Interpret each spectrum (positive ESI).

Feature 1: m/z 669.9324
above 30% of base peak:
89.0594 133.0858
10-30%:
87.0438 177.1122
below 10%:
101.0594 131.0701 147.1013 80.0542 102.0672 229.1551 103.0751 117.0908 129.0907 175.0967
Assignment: By mass alone: 133.0858 C6H13O3+, 89.0594 C4H9O2+, 87.0438 C4H7O2+. Possible markers: 133.0858 (polyethylene glycol unit), 89.0594 (polyethylene glycol unit). No confident formula. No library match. RT = 418 s

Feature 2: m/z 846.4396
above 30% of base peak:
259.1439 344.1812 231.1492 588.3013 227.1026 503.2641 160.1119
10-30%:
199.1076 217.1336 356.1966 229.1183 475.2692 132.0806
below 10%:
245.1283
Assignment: By mass alone: 160.1119 C11H14N+, 132.0806 C9H10N+. No confident formula. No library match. RT = 417 s

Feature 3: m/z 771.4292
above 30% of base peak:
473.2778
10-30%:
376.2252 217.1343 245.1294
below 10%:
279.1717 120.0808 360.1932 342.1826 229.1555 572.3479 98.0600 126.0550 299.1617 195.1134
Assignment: Fragments: 245.1294 C14H17N2O2+, 217.1343 C13H17N2O+. Best ion formula, uncertain: C39H59N6O10+. Estimated probability 0.65. RT = 419 s

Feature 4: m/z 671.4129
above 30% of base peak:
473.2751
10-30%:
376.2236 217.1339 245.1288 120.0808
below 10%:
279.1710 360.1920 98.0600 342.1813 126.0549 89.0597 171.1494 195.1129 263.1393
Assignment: Assigned ions: 473.2751 C25H37N4O5+, 376.2236 C20H30N3O4+, 245.1288 C14H17N2O2+, 217.1339 C13H17N2O+. [M+H]+ of C35H54N6O7; a weak lead is CC(C)CC(NC(=O)C(Cc1ccccc1)NC(=O)C1CCCN1C(=O)C1CCCN1C(=O)C(NC(=O)C(N)C(C)C)C(C)C)C(=O)O or something close to it. Likely class: Polypeptides. Estimated probability 0.52. RT = 418 s.
Possible structures for C35H54N6O7 [M+H]+ (probability): CC(C)CC(NC(=O)C(Cc1ccccc1)NC(=O)C1CCCN1C(=O)C1CCCN1C(=O)C(NC(=O)C(N)C(C)C)C(C)C)C(=O)O: 29%; CCC(C)C(NC(=O)C(Cc1ccccc1)NC(=O)C1CCCN1C(=O)C1CCCN1C(=O)C(NC(=O)C(N)C(C)C)C(C)C)C(=O)O (in silico): 3%; other: 68%

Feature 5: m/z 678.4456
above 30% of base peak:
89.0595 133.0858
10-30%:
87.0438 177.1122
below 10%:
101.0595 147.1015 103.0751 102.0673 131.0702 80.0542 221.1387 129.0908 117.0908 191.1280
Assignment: By mass alone: 133.0858 C6H13O3+, 89.0595 C4H9O2+, 87.0438 C4H7O2+. Possible markers: 133.0858 (polyethylene glycol unit), 89.0595 (polyethylene glycol unit). No confident formula. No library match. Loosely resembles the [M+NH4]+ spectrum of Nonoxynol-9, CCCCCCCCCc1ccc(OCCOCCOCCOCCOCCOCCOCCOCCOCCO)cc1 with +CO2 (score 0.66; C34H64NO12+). RT = 416 s

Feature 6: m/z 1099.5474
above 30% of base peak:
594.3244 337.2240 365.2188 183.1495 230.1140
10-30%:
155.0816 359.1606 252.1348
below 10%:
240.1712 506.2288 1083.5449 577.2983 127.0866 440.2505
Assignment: By mass alone: 155.0816 C7H11N2O2+, 127.0866 C6H11N2O+. No confident formula. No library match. RT = 417 s

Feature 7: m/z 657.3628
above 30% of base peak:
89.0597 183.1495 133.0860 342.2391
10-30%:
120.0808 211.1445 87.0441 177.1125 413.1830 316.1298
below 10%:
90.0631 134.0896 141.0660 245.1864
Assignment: By mass alone: 133.0860 C6H13O3+, 120.0808 C8H10N+, 89.0597 C4H9O2+. Possible markers: 133.0860 (polyethylene glycol unit), 120.0808 (phenylalanine immonium), 89.0597 (polyethylene glycol unit). No confident formula. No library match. RT = 415 s

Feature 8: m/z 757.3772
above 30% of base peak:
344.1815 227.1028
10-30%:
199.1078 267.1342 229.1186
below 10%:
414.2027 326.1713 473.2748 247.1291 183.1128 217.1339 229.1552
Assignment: Best ion formula, uncertain: C37H53N6O11+. A better scan would help confirm this. Estimated probability 0.77. RT = 419 s

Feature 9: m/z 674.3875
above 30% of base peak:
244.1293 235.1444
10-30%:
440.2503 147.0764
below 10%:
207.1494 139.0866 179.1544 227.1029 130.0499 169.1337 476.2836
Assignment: By mass alone: 147.0764 C5H11N2O3+. Formula candidates: C32H56N3O12+ 0.10. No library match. RT = 416 s

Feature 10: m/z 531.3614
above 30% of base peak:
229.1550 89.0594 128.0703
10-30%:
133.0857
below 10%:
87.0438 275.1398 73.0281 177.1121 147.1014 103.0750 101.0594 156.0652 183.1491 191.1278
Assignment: By mass alone: 133.0857 C6H13O3+, 128.0703 C6H10NO2+, 89.0594 C4H9O2+. Possible markers: 133.0857 (polyethylene glycol unit), 89.0594 (polyethylene glycol unit). No confident formula. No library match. RT = 420 s

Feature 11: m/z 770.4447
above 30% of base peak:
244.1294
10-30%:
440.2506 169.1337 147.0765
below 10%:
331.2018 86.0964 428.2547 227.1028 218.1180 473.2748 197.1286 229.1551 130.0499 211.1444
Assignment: By mass alone: 169.1337 C9H17N2O+, 147.0765 C5H11N2O3+, 86.0964 C5H12N+. No confident formula. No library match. RT = 417 s

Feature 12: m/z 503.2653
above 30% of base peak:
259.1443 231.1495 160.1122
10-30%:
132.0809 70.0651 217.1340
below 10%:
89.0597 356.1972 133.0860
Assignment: By mass alone: 160.1122 C11H14N+, 132.0809 C9H10N+, 70.0651 C4H8N+. Possible markers: 70.0651 (proline immonium). No confident formula. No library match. RT = 418 s

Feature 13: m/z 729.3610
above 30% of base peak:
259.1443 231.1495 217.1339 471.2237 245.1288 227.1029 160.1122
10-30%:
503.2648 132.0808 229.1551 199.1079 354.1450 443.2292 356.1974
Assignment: Peaks explained: 471.2237 C24H31N4O6+, 259.1443 C15H19N2O2+, 231.1495 C14H19N2O+, 217.1339 C13H17N2O+. Best ion formula, uncertain: C39H49N6O8+. Estimated probability 0.57. RT = 417 s

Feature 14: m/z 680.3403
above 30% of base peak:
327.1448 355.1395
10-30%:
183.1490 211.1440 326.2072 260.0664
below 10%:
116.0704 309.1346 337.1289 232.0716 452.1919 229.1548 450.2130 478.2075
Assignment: Fragment formulas: 326.2072 C16H28N3O4+, 260.0664 C12H10N3O4+, 211.1440 C11H19N2O2+, 183.1490 C10H19N2O+. Best ion formula, uncertain: C34H46N7O8+. Estimated probability 0.58. RT = 414 s

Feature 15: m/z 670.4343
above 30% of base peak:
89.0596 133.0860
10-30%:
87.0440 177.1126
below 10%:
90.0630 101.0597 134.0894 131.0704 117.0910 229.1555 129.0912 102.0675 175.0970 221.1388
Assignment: By mass alone: 133.0860 C6H13O3+, 89.0596 C4H9O2+, 87.0440 C4H7O2+. Possible markers: 133.0860 (polyethylene glycol unit), 89.0596 (polyethylene glycol unit). No confident formula. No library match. RT = 419 s

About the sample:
Sample origin: Escherichia coli
Mass spectrometer: Orbitrap ID-X
Medium: LB
Extract: XAD resin
Method: Orbitrap ID-X LC-MS/MS
Data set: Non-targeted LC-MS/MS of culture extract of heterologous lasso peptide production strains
